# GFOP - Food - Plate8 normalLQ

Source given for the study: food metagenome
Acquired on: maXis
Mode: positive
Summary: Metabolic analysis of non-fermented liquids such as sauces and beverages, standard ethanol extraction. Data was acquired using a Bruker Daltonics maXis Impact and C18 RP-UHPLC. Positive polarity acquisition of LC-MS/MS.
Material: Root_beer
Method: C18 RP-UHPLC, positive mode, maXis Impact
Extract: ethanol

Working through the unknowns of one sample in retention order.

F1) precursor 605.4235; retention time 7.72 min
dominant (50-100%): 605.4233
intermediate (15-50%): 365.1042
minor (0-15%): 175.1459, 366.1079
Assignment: Tentative composition C30H62NaO10+. Another ion of the same compound would help confirm this.

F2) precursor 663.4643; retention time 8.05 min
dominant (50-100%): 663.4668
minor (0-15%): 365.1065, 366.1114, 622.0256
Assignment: Tentative composition C33H68NaO11+. Another ion of the same compound would help confirm this.

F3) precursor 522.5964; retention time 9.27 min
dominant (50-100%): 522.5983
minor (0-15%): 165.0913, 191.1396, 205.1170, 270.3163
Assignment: Tentative composition C36H76N+.

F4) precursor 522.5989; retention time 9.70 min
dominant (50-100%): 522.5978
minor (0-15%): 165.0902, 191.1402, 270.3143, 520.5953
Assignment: Composition C36H76N+; not identified further. A better scan would help confirm this.

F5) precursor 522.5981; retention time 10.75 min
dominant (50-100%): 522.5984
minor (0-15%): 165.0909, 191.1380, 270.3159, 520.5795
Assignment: Composition C36H76N+; not identified further.

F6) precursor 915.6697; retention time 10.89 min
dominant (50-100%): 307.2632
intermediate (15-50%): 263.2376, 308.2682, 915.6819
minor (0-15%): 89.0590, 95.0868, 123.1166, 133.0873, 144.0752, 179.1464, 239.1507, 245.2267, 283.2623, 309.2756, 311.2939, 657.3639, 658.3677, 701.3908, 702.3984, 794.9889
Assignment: Small ions: 123.1166 C9H15+, 89.0590 C4H9O2+.

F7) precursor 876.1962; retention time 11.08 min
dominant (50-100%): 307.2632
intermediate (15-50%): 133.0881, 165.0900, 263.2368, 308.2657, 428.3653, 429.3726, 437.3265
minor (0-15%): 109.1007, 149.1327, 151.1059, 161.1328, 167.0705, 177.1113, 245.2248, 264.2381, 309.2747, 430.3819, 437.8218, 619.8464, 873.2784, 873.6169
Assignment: Small ions: 161.1328 C12H17+, 149.1327 C11H17+, 109.1007 C8H13+.

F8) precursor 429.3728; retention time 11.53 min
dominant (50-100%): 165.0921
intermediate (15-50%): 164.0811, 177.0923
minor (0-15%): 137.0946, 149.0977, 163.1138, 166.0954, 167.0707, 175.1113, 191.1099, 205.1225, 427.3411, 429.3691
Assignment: Tentative composition C29H49O2+. The call may need more than this one scan.
